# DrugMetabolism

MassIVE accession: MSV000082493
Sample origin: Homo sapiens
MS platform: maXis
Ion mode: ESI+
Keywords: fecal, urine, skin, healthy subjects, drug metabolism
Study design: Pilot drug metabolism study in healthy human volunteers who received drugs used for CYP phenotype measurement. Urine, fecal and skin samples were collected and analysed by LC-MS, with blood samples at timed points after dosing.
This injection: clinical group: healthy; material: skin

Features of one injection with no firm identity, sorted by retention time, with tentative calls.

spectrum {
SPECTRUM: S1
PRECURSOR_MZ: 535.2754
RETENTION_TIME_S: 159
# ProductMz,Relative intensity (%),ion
87.039,4,
135.115,5,C10H15+
151.143,6,
167.068,5,C9H11O3+
175.148,6,C13H19+
181.046,8,
193.158,7,C13H21O+
209.150,7,
211.168,100,C13H23O2+
212.173,5,
249.110,11,C14H17O4+
265.144,4,C15H21O4+
267.154,8,
279.139,4,C19H19O2+
281.134,4,C22H17+
291.120,15,C16H19O5+
292.120,8,
295.148,5,
307.158,4,
323.181,4,C18H27O5+
337.102,7,
533.115,10,
533.148,7,
533.246,8,
}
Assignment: C25H43O12+; most likely C25H42O12 as [M+H]+. No structure assigned.

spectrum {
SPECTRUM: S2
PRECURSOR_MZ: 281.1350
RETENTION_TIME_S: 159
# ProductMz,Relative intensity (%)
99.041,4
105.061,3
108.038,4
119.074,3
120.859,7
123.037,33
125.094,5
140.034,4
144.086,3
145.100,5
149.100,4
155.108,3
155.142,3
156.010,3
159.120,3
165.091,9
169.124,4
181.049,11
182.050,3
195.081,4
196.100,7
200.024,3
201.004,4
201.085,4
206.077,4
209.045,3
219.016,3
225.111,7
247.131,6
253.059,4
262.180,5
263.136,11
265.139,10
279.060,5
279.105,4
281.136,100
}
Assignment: Tentative composition C15H21O5+. This scan alone may not settle the call.

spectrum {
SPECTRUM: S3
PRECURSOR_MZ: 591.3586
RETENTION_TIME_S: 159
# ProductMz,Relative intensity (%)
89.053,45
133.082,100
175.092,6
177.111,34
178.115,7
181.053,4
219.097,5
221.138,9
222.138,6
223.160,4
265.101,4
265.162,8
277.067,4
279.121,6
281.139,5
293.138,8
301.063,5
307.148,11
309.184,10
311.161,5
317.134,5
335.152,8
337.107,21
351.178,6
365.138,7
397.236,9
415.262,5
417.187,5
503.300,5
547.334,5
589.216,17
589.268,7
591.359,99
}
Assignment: Ion formula C26H55O14+; adduct and structure open. This scan alone may not settle the call. Some main peaks are unassigned, so the spectrum may be mixed.

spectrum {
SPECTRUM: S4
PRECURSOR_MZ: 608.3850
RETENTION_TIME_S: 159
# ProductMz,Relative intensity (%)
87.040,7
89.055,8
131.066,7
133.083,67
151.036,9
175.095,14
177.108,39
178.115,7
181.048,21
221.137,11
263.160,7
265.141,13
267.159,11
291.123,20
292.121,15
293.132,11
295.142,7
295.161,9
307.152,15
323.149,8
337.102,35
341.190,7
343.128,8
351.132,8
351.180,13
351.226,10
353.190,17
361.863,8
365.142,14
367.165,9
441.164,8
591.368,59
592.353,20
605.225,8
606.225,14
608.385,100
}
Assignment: Tentative composition C26H58NO14+. This scan alone may not settle the call. Some main peaks are unassigned, so the spectrum may be mixed.

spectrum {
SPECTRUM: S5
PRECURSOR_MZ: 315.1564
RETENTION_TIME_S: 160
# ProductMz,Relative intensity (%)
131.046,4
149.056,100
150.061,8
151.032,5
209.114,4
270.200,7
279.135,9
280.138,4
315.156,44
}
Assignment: Ion formula C19H23O4+; adduct and structure open. This scan alone may not settle the call. Some main peaks are unassigned, so the spectrum may be mixed.

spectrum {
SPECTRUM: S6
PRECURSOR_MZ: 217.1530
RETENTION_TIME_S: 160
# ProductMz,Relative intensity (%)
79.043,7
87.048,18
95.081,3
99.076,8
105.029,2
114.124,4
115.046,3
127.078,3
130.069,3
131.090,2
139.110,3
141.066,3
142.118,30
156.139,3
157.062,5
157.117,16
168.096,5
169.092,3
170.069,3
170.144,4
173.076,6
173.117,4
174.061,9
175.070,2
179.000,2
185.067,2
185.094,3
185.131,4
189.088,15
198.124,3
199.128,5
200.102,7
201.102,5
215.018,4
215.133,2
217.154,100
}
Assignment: Tentative composition C10H21N2O3+. This scan alone may not settle the call.

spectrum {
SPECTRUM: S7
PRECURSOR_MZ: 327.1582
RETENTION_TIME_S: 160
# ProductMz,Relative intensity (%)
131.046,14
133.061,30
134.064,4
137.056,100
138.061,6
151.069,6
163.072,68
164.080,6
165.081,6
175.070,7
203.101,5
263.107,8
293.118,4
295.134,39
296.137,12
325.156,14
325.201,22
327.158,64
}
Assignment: Ion formula C20H23O4+; adduct and structure open. This scan alone may not settle the call. Some main peaks are unassigned, so the spectrum may be mixed.

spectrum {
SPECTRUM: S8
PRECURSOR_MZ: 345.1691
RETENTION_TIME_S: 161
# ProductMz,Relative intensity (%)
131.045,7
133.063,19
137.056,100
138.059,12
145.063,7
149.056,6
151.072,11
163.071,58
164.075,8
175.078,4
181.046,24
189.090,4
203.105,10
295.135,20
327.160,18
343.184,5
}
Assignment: Ion formula C20H25O5+; adduct and structure open. This scan alone may not settle the call. Some main peaks are unassigned, so the spectrum may be mixed.

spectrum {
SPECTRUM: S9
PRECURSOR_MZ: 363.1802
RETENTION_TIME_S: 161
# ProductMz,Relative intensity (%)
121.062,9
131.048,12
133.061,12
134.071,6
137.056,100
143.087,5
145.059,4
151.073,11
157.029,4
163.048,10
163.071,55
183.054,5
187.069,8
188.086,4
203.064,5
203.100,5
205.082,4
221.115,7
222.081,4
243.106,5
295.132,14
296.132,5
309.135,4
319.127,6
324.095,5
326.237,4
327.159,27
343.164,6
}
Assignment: Ion formula C20H27O6+; adduct and structure open. Some main peaks are unassigned, so the spectrum may be mixed.

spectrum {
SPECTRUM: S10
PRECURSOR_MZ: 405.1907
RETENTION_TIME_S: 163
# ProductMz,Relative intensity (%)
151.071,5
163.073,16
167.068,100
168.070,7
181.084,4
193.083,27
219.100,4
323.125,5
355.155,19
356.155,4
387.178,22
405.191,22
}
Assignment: Ion formula C22H29O7+; adduct and structure open. This scan alone may not settle the call. Some main peaks are unassigned, so the spectrum may be mixed.

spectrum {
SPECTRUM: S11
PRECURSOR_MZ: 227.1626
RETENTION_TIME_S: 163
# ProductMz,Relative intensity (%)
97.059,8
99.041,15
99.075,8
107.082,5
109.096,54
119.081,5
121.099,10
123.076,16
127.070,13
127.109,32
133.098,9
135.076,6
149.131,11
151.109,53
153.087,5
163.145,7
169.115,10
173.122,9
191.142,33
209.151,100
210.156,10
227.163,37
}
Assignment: C13H23O3+; most likely C13H22O3 as [M+H]+. No structure assigned.

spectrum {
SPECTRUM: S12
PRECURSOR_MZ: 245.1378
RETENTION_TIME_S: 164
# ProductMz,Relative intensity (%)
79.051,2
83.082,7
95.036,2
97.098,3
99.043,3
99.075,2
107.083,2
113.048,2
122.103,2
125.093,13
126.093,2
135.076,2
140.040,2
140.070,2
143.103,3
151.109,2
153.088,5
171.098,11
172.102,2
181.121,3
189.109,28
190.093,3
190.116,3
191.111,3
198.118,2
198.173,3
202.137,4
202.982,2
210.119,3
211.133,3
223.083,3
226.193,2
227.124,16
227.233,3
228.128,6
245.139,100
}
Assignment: Tentative composition C12H21O5+. This scan alone may not settle the call.

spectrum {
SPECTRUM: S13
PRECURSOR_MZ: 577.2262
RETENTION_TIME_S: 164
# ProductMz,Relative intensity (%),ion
265.140,4,
267.156,50,
268.158,5,
285.118,3,C10H21O9+
331.119,2,
333.131,2,
334.181,2,
335.142,2,C16H24NaO6+
337.107,9,C11H22NaO10+
365.130,3,
401.163,3,C15H29O12+
419.164,3,C20H28NaO8+
575.209,7,
577.227,100,precursor
}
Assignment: C27H38NaO12+; most likely C27H38O12 as [M+Na]+. No structure assigned. Another ion of the same compound would help confirm this.

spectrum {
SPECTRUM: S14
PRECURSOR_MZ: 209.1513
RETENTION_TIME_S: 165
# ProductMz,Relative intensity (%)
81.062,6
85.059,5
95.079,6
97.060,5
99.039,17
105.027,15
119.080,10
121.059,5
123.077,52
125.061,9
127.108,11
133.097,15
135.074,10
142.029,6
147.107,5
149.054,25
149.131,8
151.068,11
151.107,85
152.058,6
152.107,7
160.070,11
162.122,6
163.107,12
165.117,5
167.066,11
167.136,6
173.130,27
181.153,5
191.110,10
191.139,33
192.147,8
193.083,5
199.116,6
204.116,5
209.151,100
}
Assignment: Ion formula C13H21O2+; adduct and structure open. This scan alone may not settle the call. Some main peaks are unassigned, so the spectrum may be mixed.

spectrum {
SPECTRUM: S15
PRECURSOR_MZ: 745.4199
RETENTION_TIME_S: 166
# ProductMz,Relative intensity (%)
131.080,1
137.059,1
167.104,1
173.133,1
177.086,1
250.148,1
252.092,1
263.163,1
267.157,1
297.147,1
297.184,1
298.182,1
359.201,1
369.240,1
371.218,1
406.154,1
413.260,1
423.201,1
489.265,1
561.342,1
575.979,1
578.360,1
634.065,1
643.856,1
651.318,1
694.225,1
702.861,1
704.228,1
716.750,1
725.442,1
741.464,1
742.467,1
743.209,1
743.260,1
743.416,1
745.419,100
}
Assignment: Tentative composition C32H66NaO17+. Another ion of the same compound would help confirm this.

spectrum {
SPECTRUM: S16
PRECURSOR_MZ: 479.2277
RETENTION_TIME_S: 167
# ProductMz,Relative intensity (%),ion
107.044,100,
108.047,8,
133.061,29,
147.078,16,
151.073,6,
161.093,9,
173.058,4,C11H9O2+
173.092,5,
187.109,54,C13H15O+
188.112,9,
269.102,4,C13H17O6+
281.154,94,C19H21O2+
282.154,19,
299.163,37,C19H23O3+
300.167,6,
305.155,8,C14H25O7+
317.173,9,C19H25O4+
347.163,7,C23H23O3+
407.185,4,C25H27O5+
}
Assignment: Ion formula C25H35O9+; adduct and structure open.
